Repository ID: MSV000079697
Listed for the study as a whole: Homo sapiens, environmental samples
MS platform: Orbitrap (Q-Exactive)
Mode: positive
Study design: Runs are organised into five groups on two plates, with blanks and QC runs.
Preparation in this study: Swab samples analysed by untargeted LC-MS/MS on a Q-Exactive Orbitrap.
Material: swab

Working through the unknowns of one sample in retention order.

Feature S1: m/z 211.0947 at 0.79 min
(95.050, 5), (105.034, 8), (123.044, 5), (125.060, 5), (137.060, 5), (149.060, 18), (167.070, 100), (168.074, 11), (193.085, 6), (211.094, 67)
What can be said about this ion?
Best ion formula, uncertain: C9H16NaO4+. This scan alone may not settle the call.

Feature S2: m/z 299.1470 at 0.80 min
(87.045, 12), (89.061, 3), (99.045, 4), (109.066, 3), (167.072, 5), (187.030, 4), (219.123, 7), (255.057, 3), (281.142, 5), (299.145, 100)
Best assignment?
Best ion formula, uncertain: C13H24NaO6+. This scan alone may not settle the call.

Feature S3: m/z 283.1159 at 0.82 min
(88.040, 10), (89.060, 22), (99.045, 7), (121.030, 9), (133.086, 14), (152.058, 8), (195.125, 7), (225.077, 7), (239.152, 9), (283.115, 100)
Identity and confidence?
Low-mass fragments fit 133.086 C6H13O3+, 89.060 C4H9O2+, 88.040 C3H6NO2+.

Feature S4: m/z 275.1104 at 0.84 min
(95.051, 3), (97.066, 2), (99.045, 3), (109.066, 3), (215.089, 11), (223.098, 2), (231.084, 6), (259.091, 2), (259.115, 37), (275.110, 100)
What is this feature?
Best ion formula, uncertain: C10H20NaO7+.

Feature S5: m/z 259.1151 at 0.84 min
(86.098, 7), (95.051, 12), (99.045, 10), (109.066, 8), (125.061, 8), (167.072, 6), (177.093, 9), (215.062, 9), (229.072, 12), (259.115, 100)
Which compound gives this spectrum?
Unassigned.

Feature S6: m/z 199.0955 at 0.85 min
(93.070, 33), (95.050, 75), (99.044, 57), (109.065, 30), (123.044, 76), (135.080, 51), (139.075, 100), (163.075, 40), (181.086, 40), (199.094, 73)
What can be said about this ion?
Formula candidates: C10H15O4+ 0.90. If right, neutral C10H14O4, [M+H]+. Assuming C10H15O4+: main product ions: 181.086 C10H13O3+, 163.075 C10H11O2+, 139.075 C8H11O2+, 123.044 C7H7O2+, 109.065 C7H9O+, 99.044 C5H7O2+, 95.050 C6H7O+, 93.070 C7H9+. Precursor loses H2O to 181.086, 2 H2O to 163.075, C2H4O2 to 139.075.

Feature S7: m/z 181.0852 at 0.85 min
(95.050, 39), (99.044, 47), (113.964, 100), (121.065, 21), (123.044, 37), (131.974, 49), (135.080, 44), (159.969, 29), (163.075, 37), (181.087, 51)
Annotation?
Best ion formula, uncertain: C10H13O3+.
Peak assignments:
- m/z 95.050 C6H7O+ (loss of C4H6O2)
- m/z 99.044 C5H7O2+ (loss of C5H6O)
- m/z 121.065 C8H9O+ (loss of C2H4O2)
- m/z 123.044 C7H7O2+ (loss of C3H6O)
- m/z 163.075 C10H11O2+ (loss of H2O)
- m/z 181.087 C10H13O3+ precursor

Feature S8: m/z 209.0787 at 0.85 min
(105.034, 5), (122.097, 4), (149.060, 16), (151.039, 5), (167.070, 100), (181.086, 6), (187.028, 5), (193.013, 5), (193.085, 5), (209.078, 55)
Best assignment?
Best ion formula, uncertain: C9H14NaO4+. This scan alone may not settle the call.
Peak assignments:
- m/z 105.034 C7H5O+ (loss of C2H9NaO3)
- m/z 149.060 C9H9O2+ (loss of H5NaO2)
- m/z 167.070 C9H11O3+ (loss of H3NaO)
- m/z 209.078 C9H14NaO4+ precursor

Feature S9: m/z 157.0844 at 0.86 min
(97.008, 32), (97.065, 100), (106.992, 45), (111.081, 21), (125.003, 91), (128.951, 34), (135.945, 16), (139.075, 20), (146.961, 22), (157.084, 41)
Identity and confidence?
Low-mass fragments fit 111.081 C7H11O+.

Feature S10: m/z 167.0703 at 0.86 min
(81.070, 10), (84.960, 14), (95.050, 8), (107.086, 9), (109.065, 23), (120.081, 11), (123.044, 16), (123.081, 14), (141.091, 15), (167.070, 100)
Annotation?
Precursor loses C3H2O3 to 81.070. Low-mass fragments fit 123.044 C7H7O2+, 109.065 C7H9O+, 107.086 C8H11+, 95.050 C6H7O+, 81.070 C6H9+.

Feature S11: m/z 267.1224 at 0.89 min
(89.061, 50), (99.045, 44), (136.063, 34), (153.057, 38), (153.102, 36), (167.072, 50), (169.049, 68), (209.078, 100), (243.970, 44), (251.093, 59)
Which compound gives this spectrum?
No annotation.

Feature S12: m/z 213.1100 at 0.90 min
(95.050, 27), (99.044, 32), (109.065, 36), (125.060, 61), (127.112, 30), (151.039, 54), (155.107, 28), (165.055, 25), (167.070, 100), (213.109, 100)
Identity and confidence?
Best ion formula, uncertain: C9H18NaO4+. This spectrum alone may not be enough to confirm it.

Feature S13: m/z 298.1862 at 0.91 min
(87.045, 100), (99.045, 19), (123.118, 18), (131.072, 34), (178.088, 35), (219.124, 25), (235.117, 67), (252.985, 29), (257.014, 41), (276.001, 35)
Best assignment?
The ion is C12H28NO7+. This scan alone may not settle the call.

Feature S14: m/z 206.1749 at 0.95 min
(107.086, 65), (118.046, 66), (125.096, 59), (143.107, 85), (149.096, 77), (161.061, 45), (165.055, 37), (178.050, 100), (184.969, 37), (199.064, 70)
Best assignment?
Likely formula C10H20O3 ([M+NH4]+, ion C10H24NO3+). Some main peaks are unassigned, so the spectrum may be mixed.

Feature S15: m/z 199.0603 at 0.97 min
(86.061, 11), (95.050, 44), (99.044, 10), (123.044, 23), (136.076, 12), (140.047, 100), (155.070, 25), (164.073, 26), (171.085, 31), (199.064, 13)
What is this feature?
[M+H]+ of C9H10O5; a weak lead is Syringic acid, COc1cc(C(=O)O)cc(OC)c1O or something close to it.
Structure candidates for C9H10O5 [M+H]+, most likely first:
- Syringic acid, COc1cc(C(=O)O)cc(OC)c1O: 0.33
- 3-Hydroxy-4,5-dimethoxybenzoic acid, COc1cc(C(=O)O)cc(O)c1OC: 0.16
- something else: 0.51
Peak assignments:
- m/z 95.050 C6H7O+ (loss of C3H4O4)
- m/z 99.044 C5H7O2+ (loss of C4H4O3)
- m/z 123.044 C7H7O2+ (loss of C2H4O3)
- m/z 140.047 C7H8O3+•
- m/z 155.070 C8H11O3+ (loss of CO2)
